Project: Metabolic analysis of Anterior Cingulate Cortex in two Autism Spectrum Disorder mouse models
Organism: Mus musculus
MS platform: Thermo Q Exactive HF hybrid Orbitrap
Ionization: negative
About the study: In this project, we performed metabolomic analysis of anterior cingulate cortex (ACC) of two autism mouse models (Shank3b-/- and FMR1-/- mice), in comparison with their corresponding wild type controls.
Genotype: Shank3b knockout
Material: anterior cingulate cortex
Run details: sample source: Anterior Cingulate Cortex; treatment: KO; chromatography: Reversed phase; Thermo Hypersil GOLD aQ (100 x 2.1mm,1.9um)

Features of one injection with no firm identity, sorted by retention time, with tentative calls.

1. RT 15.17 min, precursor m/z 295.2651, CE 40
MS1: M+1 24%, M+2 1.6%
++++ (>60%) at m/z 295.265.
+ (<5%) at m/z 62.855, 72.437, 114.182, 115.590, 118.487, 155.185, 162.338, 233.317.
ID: Ion formula probably C19H35O2-. A better scan would help confirm this.

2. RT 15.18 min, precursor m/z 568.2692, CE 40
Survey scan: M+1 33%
++++ (>60%) at m/z 78.959 [O3P-], 152.996 [C3H6O5P-].
+++ (25-60%) at m/z 481.237 [C25H38O7P-].
++ (5-25%) at m/z 276.114, 335.304.
ID: Probably LPS 22:6, C28H44NO9P, as [M-H]-. Confidence 0.85.

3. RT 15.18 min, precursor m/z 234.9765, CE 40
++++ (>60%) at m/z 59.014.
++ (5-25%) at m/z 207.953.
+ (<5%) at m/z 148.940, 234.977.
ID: Formula candidates: C6H4ClN2O6- 0.12.

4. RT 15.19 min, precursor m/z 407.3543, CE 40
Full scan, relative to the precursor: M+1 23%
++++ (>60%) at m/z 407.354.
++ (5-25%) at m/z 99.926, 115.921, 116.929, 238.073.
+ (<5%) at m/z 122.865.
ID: Ion formula probably C26H47O3-.

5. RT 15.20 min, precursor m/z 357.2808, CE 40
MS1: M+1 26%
++++ (>60%) at m/z 357.281 [C24H37O2- (precursor)].
++ (5-25%) at m/z 313.291 [C23H37-].
+ (<5%) at m/z 59.014 [C2H3O2-], 267.131.
ID: Probably FA 24:5, C24H38O2, as [M-H]-. Confidence 0.78.

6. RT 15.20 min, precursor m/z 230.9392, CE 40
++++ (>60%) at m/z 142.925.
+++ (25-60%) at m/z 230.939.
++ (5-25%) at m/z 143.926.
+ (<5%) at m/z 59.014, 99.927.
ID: Likely inorganic or metal-containing ion. Confidence 0.80.

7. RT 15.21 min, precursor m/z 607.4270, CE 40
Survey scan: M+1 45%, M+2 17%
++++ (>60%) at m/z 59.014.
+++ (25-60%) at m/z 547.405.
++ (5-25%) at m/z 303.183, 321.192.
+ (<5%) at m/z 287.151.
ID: Neutral losses: C2H4O2 to 547.405. Formula candidates: C32H63O8S- 0.46.

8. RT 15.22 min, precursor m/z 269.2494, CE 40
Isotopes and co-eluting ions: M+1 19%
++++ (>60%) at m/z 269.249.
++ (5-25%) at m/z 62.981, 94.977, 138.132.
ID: The ion is C17H33O2-.

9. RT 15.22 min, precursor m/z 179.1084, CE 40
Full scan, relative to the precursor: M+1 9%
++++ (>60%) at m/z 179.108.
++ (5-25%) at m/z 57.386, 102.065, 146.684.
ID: The ion is C11H15O2-. A better scan would help confirm this.

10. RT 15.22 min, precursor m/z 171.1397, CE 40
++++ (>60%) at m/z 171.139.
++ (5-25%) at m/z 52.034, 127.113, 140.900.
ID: Ion C10H19O2-, likely [M-H]- of C10H20O2; structure open. The spectrum may be mixed.

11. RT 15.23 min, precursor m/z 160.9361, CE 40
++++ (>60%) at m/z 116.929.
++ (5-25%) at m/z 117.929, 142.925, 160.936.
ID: Likely inorganic or metal-containing ion. Confidence 0.80.

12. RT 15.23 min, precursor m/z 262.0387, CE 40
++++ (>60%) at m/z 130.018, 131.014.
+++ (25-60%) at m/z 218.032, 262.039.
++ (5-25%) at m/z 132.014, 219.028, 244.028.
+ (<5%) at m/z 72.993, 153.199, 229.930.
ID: Likely metal adduct ion. Confidence 0.60.

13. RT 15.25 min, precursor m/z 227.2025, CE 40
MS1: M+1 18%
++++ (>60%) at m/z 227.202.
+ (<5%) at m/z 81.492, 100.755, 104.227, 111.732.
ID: The ion is C14H27O2-. A better scan would help confirm this.

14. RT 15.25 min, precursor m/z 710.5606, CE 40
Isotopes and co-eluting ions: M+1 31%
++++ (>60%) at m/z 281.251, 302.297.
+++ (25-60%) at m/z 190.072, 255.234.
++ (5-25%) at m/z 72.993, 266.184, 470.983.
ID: Ion formula probably C41H76NO8-. A better scan would help confirm this.

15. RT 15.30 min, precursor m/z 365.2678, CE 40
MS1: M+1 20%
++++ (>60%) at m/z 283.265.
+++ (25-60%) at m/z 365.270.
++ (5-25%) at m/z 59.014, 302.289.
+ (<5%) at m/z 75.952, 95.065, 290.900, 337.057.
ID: Formula candidates: C20H36F3O2- 0.12.

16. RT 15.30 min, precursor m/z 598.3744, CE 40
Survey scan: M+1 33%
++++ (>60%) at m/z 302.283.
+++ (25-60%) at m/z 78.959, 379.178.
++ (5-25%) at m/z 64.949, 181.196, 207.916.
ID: Formula candidates: C28H57NO10P- 0.46.

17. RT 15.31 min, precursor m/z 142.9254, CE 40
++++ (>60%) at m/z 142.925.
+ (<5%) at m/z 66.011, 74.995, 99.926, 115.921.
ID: Ion formula probably C3BrN2-. A better scan would help confirm this.

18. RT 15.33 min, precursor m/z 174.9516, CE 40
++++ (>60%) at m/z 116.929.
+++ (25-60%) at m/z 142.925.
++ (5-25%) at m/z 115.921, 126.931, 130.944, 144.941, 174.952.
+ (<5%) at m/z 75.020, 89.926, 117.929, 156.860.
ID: Likely inorganic or metal-containing ion. Confidence 0.80.

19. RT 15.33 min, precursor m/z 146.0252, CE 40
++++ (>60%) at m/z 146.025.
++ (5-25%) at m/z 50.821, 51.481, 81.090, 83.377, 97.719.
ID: Ion formula probably C8H4NO2-. A better scan would help confirm this.
